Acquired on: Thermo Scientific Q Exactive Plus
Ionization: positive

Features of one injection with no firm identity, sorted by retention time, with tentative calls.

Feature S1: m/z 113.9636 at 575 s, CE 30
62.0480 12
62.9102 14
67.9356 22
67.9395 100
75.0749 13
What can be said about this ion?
Likely inorganic or metal-containing ion. Confidence 0.65. The spectrum may be mixed.

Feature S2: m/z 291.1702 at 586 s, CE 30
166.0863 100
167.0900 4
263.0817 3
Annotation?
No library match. Tentative formulas, best first: C16H23N2O3+ (71% of fragment height). Top candidate: [M+H]+ of C16H22N2O3.

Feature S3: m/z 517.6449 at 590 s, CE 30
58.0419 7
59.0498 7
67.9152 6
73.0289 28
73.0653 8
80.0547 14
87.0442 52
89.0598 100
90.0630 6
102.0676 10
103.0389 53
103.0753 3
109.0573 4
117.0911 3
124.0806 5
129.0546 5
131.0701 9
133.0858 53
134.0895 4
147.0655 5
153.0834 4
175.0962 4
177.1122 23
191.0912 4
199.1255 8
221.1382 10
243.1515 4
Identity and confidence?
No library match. Formula: undetermined. Fragments with one fitting formula: 133.0858 C6H13O3+, 131.0701 C6H11O3+, 103.0389 C4H7O3+, 89.0598 C4H9O2+, 87.0442 C4H7O2+, 73.0653 C4H9O+, 73.0289 C3H5O2+, 59.0498 C3H7O+. Commonly read as 133.0858 (polyethylene glycol unit), 89.0598 (polyethylene glycol unit), though other structures fit. The spectrum may be mixed.

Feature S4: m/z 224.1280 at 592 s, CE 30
51.0437 2
58.0658 14 C3H8N+
60.0813 9 C3H10N+
79.0545 12 C6H7+
92.9931 2
93.0699 48 C7H9+
102.9480 3
118.9438 2
119.0497 3 C8H7O+
121.0645 20 C8H9O+
125.9639 3
132.9585 3
137.9644 5
155.9750 24
156.9830 5
164.0951 3
165.0549 40 C9H9O3+ loss of C3H9N
174.9934 6
177.9565 17
200.9724 28
224.1281 100 C12H18NO3+ precursor
Annotation?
Ion formula probably C12H18NO3+. Confidence 0.82.

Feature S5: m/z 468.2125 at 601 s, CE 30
73.0289 3
87.0443 4 C4H7O2+
89.0598 5
138.0549 4 C7H8NO2+
166.0501 3
180.1024 4 C10H14NO2+
317.1509 3
345.1447 100 C18H21N2O5+
346.1484 10
468.2108 13 C25H30N3O6+ precursor
Best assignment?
Ion formula probably C25H30N3O6+. Confidence 0.59.

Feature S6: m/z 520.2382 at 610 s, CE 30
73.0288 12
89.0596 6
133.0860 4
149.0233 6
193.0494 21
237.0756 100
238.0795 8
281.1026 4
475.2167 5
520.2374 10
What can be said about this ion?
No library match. Formula: undetermined. Fragments with one fitting formula: 89.0596 C4H9O2+, 73.0288 C3H5O2+.

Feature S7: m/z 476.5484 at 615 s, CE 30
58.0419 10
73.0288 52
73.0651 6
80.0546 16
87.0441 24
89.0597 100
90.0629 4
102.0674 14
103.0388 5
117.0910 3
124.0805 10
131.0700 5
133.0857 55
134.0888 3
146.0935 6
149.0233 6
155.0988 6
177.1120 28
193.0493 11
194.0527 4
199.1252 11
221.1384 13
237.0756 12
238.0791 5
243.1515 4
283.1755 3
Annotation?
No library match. Formula: undetermined. Fragments with one fitting formula: 133.0857 C6H13O3+, 89.0597 C4H9O2+, 87.0441 C4H7O2+, 73.0651 C4H9O+, 73.0288 C3H5O2+. Commonly read as 133.0857 (polyethylene glycol unit), 89.0597 (polyethylene glycol unit), though other structures fit. The spectrum may be mixed.

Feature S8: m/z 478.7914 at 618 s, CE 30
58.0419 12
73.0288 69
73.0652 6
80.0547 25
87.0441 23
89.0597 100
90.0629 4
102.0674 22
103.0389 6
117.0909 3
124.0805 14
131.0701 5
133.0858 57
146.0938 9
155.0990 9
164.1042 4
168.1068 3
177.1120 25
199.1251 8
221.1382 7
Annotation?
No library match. Formula: undetermined. Fragments with one fitting formula: 133.0858 C6H13O3+, 103.0389 C4H7O3+, 89.0597 C4H9O2+, 87.0441 C4H7O2+, 73.0652 C4H9O+, 73.0288 C3H5O2+. Commonly read as 133.0858 (polyethylene glycol unit), 89.0597 (polyethylene glycol unit), though other structures fit. The spectrum may be mixed.
